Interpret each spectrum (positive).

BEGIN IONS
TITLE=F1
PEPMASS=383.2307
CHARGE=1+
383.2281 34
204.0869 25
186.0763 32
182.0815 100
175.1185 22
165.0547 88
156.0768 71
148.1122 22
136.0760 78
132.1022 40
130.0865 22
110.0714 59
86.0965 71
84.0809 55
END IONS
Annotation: Fragments with one fitting formula: 156.0768 C6H10N3O2+, 148.1122 C10H14N+, 136.0760 C8H10NO+, 132.1022 C6H14NO2+, 130.0865 C6H12NO2+, 110.0714 C5H8N3+, 86.0965 C5H12N+, 84.0809 C5H10N+. tR 0.3 min.

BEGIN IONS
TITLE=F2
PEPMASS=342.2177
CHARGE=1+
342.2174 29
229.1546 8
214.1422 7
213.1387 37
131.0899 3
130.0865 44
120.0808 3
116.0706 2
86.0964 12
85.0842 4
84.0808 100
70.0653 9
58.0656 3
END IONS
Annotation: Formula candidates: C20H28N3O2+ (76% of fragment height). The first would be C20H27N3O2 as [M+H]+. Under C20H28N3O2+: peaks explained: 213.1387 C14H17N2+, 130.0865 C6H12NO2+, 86.0964 C5H12N+, 84.0808 C5H10N+, 70.0653 C4H8N+. tR 2.5 min.

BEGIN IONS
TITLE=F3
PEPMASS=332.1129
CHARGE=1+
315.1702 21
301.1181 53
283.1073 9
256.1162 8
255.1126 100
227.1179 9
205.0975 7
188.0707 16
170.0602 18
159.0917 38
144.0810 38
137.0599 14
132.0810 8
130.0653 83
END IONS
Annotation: Best ion formula, uncertain: C17H18NO6+. This ion alone may not settle the call. tR 3.2 min.

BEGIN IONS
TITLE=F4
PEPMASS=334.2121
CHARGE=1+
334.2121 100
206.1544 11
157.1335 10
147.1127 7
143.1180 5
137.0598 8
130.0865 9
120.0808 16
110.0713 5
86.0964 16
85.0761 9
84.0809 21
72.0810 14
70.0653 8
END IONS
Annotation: Ion C18H28N3O3+, likely [M+H]+ of C18H27N3O3; structure open. A better scan would help confirm this. Confidence 0.78. tR 2.1 min.
Assigned peaks: 334.2121 = C18H28N3O3+ precursor | 206.1544 = C13H20NO+ loss of C5H8N2O2 | 157.1335 = C8H17N2O+ loss of C10H11NO2 | 147.1127 = C6H15N2O2+ loss of C12H13NO | 143.1180 = C7H15N2O+ loss of C11H13NO2 | 137.0598 = C8H9O2+ loss of C10H19N3O | 130.0865 = C6H12NO2+ | 120.0808 = C8H10N+ | 110.0713 = C5H8N3+ | 86.0964 = C5H12N+ | 85.0761 = C4H9N2+ | 84.0809 = C5H10N+ | 72.0810 = C4H10N+ | 70.0653 = C4H8N+
Possible structures for C18H27N3O3 [M+H]+ (probability): CC(=O)NCCCNCCCCNC(=O)C=Cc1ccc(O)cc1 (in silico) (0.14) | other (0.86)

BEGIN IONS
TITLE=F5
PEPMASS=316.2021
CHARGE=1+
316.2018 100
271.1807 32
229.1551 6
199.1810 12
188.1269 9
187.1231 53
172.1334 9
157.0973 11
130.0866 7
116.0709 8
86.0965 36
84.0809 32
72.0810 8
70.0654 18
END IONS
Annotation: Best ion formula, uncertain: C18H26N3O2+. This ion alone may not settle the call. Confidence 0.76. tR 1.4 min.
Assigned peaks: 316.2018 = C18H26N3O2+ precursor | 271.1807 = C17H23N2O+ loss of CH3NO | 187.1231 = C12H15N2+ loss of C6H11NO2 | 172.1334 = C9H18NO2+ loss of C9H8N2 | 157.0973 = C7H13N2O2+ loss of C11H13N | 130.0866 = C6H12NO2+ loss of C12H14N2 | 116.0709 = C5H10NO2+ | 86.0965 = C5H12N+ | 84.0809 = C5H10N+ | 72.0810 = C4H10N+ | 70.0654 = C4H8N+

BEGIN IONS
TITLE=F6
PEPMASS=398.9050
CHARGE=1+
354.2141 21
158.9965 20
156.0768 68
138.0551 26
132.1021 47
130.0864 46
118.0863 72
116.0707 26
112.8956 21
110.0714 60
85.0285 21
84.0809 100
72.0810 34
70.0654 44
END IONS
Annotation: Fragments with one fitting formula: 156.0768 C6H10N3O2+, 138.0551 C7H8NO2+, 132.1021 C6H14NO2+, 130.0864 C6H12NO2+, 118.0863 C5H12NO2+, 116.0707 C5H10NO2+, 110.0714 C5H8N3+, 85.0285 C4H5O2+, 84.0809 C5H10N+, 72.0810 C4H10N+, 70.0654 C4H8N+. tR 0.2 min.

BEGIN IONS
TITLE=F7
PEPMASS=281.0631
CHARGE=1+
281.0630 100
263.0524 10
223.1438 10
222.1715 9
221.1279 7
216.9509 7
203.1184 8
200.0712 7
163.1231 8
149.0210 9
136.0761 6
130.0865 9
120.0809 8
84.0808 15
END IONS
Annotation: Losses from the precursor: H2O to 263.0524, C5H8O4 to 149.0210. Fragments with one fitting formula: 130.0865 C6H12NO2+. tR 1.0 min.

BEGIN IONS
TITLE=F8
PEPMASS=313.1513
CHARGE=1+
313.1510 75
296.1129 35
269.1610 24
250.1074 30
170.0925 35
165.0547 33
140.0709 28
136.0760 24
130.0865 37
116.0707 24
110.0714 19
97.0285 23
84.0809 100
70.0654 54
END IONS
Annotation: [M+H]+ of C13H20N4O5; probably CC(NCCC(=O)NC(Cc1cncn1C)C(=O)O)C(=O)O or a near isomer. Confidence 0.75. tR 0.3 min.
Assigned peaks: 313.1510 = C13H21N4O5+ precursor | 269.1610 = C12H21N4O3+ loss of CO2 | 170.0925 = C7H12N3O2+ loss of C6H9NO3 | 165.0547 = C9H9O3+ loss of C4H12N4O2 | 140.0709 = C7H10NO2+ loss of C6H11N3O3 | 136.0760 = C8H10NO+ loss of C5H11N3O4 | 130.0865 = C6H12NO2+ loss of C7H9N3O3 | 116.0707 = C5H10NO2+ loss of C8H11N3O3 | 110.0714 = C5H8N3+ | 97.0285 = C5H5O2+ | 84.0809 = C5H10N+ | 70.0654 = C4H8N+
Possible structures for C13H20N4O5 [M+H]+ (probability): CC(NCCC(=O)NC(Cc1cncn1C)C(=O)O)C(=O)O (0.37) | other (0.63)

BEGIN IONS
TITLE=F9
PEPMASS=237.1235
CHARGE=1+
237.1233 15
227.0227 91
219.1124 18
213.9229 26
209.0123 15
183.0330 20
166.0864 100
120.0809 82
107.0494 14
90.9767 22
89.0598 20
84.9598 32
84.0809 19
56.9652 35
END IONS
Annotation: [M+H]+ of C12H16N2O3; a weak lead is Ala-phe, CC(N)C(=O)NC(Cc1ccccc1)C(=O)O or something close to it. Likely class: Carboxylic acids and derivatives. Confidence 0.57. tR 1.9 min.
Assigned peaks: 237.1233 = C12H17N2O3+ precursor | 219.1124 = C12H15N2O2+ loss of H2O | 166.0864 = C9H12NO2+ loss of C3H5NO | 120.0809 = C8H10N+ loss of C4H7NO3 | 107.0494 = C7H7O+ loss of C5H10N2O2 | 84.0809 = C5H10N+ loss of C7H7NO3
Possible structures for C12H16N2O3 [M+H]+ (probability): Ala-phe, CC(N)C(=O)NC(Cc1ccccc1)C(=O)O (0.34) | beta-Ala-Phe, NCCC(=O)NC(Cc1ccccc1)C(=O)O (0.13) | other (0.53)

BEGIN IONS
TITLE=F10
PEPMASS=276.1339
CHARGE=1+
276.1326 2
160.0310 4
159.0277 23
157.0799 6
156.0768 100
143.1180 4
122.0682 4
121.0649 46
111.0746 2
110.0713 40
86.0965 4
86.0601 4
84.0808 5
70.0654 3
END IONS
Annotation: Formula candidates: C14H18N3O3+ (84% of fragment height). The first would be C14H17N3O3 as [M+H]+. Under C14H18N3O3+: fragments: 156.0768 C6H10N3O2+, 121.0649 C8H9O+, 110.0713 C5H8N3+, 84.0808 C5H10N+. tR 0.4 min.

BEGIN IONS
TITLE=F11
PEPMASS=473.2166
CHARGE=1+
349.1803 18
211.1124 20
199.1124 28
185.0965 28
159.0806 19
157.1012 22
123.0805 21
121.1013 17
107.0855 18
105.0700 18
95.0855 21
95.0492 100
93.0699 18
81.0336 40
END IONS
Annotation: Ion C26H33O8+, likely [M+H]+ of C26H32O8; structure open. Confidence 0.85. tR 3.8 min.
Assigned peaks: 349.1803 = C23H25O3+ loss of C3H8O5 | 211.1124 = C15H15O+ | 199.1124 = C14H15O+ | 185.0965 = C13H13O+ | 159.0806 = C11H11O+ | 157.1012 = C12H13+ | 123.0805 = C8H11O+ | 121.1013 = C9H13+ | 107.0855 = C8H11+ | 105.0700 = C8H9+ | 95.0855 = C7H11+ | 95.0492 = C6H7O+ | 93.0699 = C7H9+ | 81.0336 = C5H5O+
Possible structures for C26H32O8 [M+H]+ (probability): deoxylimonoic acid, CC1=C2CC(=O)OC(c3ccoc3)C2(C)CCC1C12COC(=O)CC1OC(C)(C)C2CC(=O)O (0.26) | C=C1C2CCC3(C)C(c4ccoc4)OC(=O)CC13OC1CC(=O)OC(C)(C)C(C(=O)OC)C12C (0.06) | CC1(C)OC2CC(=O)OCC23C1CC(=O)C1(C)C3CCC2(C)C(c3ccoc3)OC(=O)CC21O (0.04) | C=C1C2CCC3(C)C(c4ccoc4)OC(=O)CC13OC1CC(=O)C(C)(C)C(C(O)C(=O)O)C12C (0.04) | other (0.60)

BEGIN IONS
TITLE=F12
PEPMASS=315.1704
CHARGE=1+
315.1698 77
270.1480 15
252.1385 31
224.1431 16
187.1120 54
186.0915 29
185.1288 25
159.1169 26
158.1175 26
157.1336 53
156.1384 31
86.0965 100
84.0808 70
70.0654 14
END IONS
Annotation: Best ion formula, uncertain: C18H23N2O3+. Confidence 0.53. tR 2.6 min.
Assigned peaks: 315.1698 = C18H23N2O3+ precursor | 270.1480 = C17H20NO2+ loss of CH3NO | 252.1385 = C17H18NO+ loss of CH5NO2 | 224.1431 = C16H18N+ loss of C2H5NO3 | 187.1120 = C13H15O+ loss of C5H8N2O2 | 186.0915 = C12H12NO+ loss of C6H11NO2 | 185.1288 = C9H17N2O2+ loss of C9H6O | 159.1169 = C12H15+ loss of C6H8N2O3 | 158.1175 = C8H16NO2+ loss of C10H7NO | 157.1336 = C8H17N2O+ loss of C10H6O2 | 156.1384 = C9H18NO+ loss of C9H5NO2 | 86.0965 = C5H12N+ | 84.0808 = C5H10N+ | 70.0654 = C4H8N+

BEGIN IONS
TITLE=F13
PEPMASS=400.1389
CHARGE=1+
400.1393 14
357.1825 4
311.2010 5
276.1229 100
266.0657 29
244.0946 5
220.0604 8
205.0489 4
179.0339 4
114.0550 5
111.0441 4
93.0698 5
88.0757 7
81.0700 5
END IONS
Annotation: Formula candidates: C21H22NO7+ (77% of fragment height). Under C21H22NO7+: peaks explained: 276.1229 C15H18NO4+, 266.0657 C12H12NO6+, 220.0604 C11H10NO4+, 205.0489 C11H9O4+, 179.0339 C9H7O4+, 114.0550 C5H8NO2+, 111.0441 C6H7O2+, 93.0698 C7H9+, 88.0757 C4H10NO+, 81.0700 C6H9+. tR 3.5 min.

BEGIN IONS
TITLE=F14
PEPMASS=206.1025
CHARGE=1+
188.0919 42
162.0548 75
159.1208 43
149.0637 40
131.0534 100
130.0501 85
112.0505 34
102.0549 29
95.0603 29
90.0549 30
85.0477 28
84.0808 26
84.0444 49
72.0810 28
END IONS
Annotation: The ion is C8H16NO5+. Confidence 0.94. tR 0.5 min.
Assigned peaks: 188.0919 = C8H14NO4+ loss of H2O | 130.0501 = C5H8NO3+ loss of C3H8O2 | 102.0549 = C4H8NO2+ loss of C4H8O3 | 90.0549 = C3H8NO2+ loss of C5H8O3 | 84.0808 = C5H10N+ loss of C3H6O5 | 84.0444 = C4H6NO+ loss of C4H10O4 | 72.0810 = C4H10N+ loss of C4H6O5

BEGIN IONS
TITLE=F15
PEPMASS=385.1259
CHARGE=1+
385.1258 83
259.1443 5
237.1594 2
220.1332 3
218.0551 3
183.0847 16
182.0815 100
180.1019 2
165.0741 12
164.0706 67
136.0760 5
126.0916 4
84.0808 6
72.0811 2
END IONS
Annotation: The ion is C19H22NaO7+. This ion alone may not settle the call. Much of the strong signal is not assigned to this ion. tR 3.1 min.

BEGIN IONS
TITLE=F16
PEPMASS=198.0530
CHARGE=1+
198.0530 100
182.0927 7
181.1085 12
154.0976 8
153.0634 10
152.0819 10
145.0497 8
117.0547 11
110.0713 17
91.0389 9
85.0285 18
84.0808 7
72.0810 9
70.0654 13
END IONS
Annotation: Fragments with one fitting formula: 145.0497 C6H9O4+, 117.0547 C5H9O3+, 110.0713 C5H8N3+, 91.0389 C3H7O3+, 84.0808 C5H10N+, 72.0810 C4H10N+, 70.0654 C4H8N+. tR 0.3 min.

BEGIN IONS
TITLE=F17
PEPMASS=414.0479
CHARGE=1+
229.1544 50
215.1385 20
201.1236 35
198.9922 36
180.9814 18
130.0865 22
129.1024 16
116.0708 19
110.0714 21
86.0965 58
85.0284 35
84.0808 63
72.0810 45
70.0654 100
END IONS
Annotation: The ion is C12H23Cl3NO8+. A better scan would help confirm this. Confidence 0.93. tR 2.4 min.
Assigned peaks: 198.9922 = C6H9Cl2O3+ | 180.9814 = C6H7Cl2O2+ | 85.0284 = C4H5O2+

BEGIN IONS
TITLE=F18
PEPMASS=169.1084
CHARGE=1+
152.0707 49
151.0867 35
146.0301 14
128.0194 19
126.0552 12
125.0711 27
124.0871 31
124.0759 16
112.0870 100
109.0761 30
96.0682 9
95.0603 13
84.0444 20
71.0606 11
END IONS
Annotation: Ion C7H13N4O+, likely [M+H]+ of C7H12N4O; structure open. Confidence 0.80. tR 0.4 min.
Assigned peaks: 125.0711 = C6H9N2O+ loss of CH4N2 | 124.0871 = C6H10N3+ loss of CH3NO | 112.0870 = C5H10N3+ loss of C2H3NO | 109.0761 = C6H9N2+ loss of CH4N2O | 95.0603 = C5H7N2+ loss of C2H6N2O | 84.0444 = C4H6NO+ loss of C3H7N3 | 71.0606 = C3H7N2+ loss of C4H6N2O

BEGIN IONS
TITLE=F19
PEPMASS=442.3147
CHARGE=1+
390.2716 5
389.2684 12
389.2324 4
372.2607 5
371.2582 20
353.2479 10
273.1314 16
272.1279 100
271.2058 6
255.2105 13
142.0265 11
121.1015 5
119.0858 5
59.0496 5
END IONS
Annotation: The ion is C24H44NO6+. A better scan would help confirm this. tR 3.7 min.

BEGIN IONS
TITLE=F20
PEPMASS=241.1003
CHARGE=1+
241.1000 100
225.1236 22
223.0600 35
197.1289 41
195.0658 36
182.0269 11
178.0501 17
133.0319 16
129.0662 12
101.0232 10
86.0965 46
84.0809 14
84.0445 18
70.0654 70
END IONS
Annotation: Best ion formula, uncertain: C11H17N2O2S+. Confidence 0.53. tR 2.0 min.
Assigned peaks: 241.1000 = C11H17N2O2S+ precursor | 197.1289 = C10H17N2O2+ loss of CS | 182.0269 = C8H8NO2S+ loss of C3H9N | 133.0319 = C5H9O2S+ loss of C6H8N2 | 129.0662 = C5H9N2O2+ loss of C6H8S | 86.0965 = C5H12N+ loss of C6H5NO2S | 84.0809 = C5H10N+ loss of C6H7NO2S | 84.0445 = C4H6NO+ loss of C7H11NOS | 70.0654 = C4H8N+ loss of C7H9NO2S

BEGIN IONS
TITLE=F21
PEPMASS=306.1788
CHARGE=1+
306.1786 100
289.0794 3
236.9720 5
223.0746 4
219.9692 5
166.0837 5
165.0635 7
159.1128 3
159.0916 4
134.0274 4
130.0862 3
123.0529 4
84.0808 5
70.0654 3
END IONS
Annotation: Ion C14H25N3NaO3+, likely [M+Na]+ of C14H25N3O3; structure open. This ion alone may not settle the call. Confidence 0.77. tR 0.8 min.
Assigned peaks: 306.1786 = C14H25N3NaO3+ precursor | 166.0837 = C7H13NNaO2+ loss of C7H12N2O | 165.0635 = C6H10N2NaO2+ loss of C8H15NO | 159.1128 = C7H15N2O2+ loss of C7H10NNaO | 159.0916 = C10H11N2+ loss of C4H14NNaO3 | 130.0862 = C6H12NO2+ loss of C8H13N2NaO | 123.0529 = C4H8N2NaO+ loss of C10H17NO2 | 84.0808 = C5H10N+ | 70.0654 = C4H8N+

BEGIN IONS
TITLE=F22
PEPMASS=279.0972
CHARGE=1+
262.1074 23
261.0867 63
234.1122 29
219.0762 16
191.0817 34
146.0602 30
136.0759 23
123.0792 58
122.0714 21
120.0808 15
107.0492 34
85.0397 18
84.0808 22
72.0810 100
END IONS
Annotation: Best ion formula, uncertain: C13H15N2O5+. Confidence 0.55. tR 0.6 min.
Assigned peaks: 261.0867 = C13H13N2O4+ loss of H2O | 219.0762 = C11H11N2O3+ loss of C2H4O2 | 191.0817 = C10H11N2O2+ loss of C3H4O3 | 146.0602 = C9H8NO+ loss of C4H7NO4 | 136.0759 = C8H10NO+ loss of C5H5NO4 | 120.0808 = C8H10N+ loss of C5H5NO5 | 107.0492 = C7H7O+ loss of C6H8N2O4 | 85.0397 = C3H5N2O+ loss of C10H10O4 | 84.0808 = C5H10N+ loss of C8H5NO5 | 72.0810 = C4H10N+

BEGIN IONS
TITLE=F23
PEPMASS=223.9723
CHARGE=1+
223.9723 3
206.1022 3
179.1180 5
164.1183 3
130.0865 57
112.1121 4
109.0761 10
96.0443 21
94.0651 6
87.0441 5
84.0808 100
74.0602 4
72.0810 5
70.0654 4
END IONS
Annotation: No confident match or formula. tR 0.3 min.

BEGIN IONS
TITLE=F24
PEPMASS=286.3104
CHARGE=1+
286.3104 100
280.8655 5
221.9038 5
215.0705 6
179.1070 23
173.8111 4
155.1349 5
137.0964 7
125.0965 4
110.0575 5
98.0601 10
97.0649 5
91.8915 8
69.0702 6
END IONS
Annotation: Fragments with one fitting formula: 69.0702 C5H9+. tR 3.9 min.

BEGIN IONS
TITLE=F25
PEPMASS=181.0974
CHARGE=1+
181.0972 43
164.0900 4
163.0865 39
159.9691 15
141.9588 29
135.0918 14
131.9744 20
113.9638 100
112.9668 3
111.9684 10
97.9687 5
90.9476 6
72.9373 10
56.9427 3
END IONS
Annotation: Best ion formula, uncertain: C9H13N2O2+. The call may need more than this one scan. Much of the strong signal is not assigned to this ion. tR 2.2 min.

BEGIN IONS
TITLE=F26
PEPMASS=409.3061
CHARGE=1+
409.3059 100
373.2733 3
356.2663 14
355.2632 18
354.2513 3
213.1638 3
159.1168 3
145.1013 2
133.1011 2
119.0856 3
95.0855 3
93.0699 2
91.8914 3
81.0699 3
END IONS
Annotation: Fragments with one fitting formula: 159.1168 C12H15+, 145.1013 C11H13+, 133.1011 C10H13+, 119.0856 C9H11+, 95.0855 C7H11+, 93.0699 C7H9+, 81.0699 C6H9+. tR 3.9 min.

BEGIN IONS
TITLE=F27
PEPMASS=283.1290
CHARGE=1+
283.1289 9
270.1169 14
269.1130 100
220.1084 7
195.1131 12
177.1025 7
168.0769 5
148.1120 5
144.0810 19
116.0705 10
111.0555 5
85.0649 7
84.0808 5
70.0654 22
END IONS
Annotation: Formula candidates: C13H19N2O5+ (83% of fragment height). Fragments with one fitting formula: 144.0810 C10H10N+, 116.0705 C5H10NO2+, 111.0555 C5H7N2O+, 85.0649 C5H9O+, 70.0654 C4H8N+. tR 2.4 min.

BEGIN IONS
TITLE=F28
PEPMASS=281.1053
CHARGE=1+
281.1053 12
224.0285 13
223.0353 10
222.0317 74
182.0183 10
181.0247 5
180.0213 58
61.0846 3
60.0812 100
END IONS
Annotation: Ion C14H18ClN2O2+, likely [M]+ of C14H18ClN2O2; structure open. Confidence 0.82. tR 2.7 min.
Assigned peaks: 281.1053 = C14H18ClN2O2+ precursor | 222.0317 = C11H9ClNO2+ loss of C3H9N | 180.0213 = C9H7ClNO+ loss of C5H11NO | 60.0812 = C3H10N+
Possible structures for C14H18ClN2O2 [M]+ (probability): C[N+](C)(C)C(Cc1c[nH]c2ccc(Cl)cc12)C(=O)O (in silico) (0.07) | C[N+](C)(C)C(Cc1c[nH]c2c(Cl)cccc12)C(=O)O (in silico) (0.05) | other (0.88)

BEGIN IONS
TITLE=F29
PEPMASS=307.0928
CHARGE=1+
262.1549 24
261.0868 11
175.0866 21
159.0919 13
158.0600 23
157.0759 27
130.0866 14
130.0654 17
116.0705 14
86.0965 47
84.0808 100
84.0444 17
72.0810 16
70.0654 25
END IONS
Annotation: Best ion formula, uncertain: C14H15N2O6+. Confidence 0.53. tR 2.2 min.
Assigned peaks: 261.0868 = C13H13N2O4+ loss of CH2O2 | 175.0866 = C10H11N2O+ loss of C4H4O5 | 159.0919 = C10H11N2+ loss of C4H4O6 | 158.0600 = C10H8NO+ loss of C4H7NO5 | 157.0759 = C10H9N2+ loss of C4H6O6 | 130.0654 = C9H8N+ loss of C5H7NO6 | 116.0705 = C5H10NO2+ loss of C9H5NO4 | 84.0808 = C5H10N+ | 84.0444 = C4H6NO+ | 72.0810 = C4H10N+ | 70.0654 = C4H8N+
Possible structures for C14H14N2O6 [M+H]+ (probability): O=C(O)C(Cc1c[nH]c2ccccc12)NC(=O)C(O)C(=O)O (in silico) (0.12) | other (0.88)

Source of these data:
Organism or sample type: Homo sapiens
MS platform: Q Exactive
Preparation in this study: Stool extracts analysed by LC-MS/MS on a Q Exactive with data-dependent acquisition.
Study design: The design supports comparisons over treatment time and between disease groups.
Clinical group: Crohn's disease
Material: feces
Time: week 4
Data set: Untargeted Metabolomics Samples UCSD
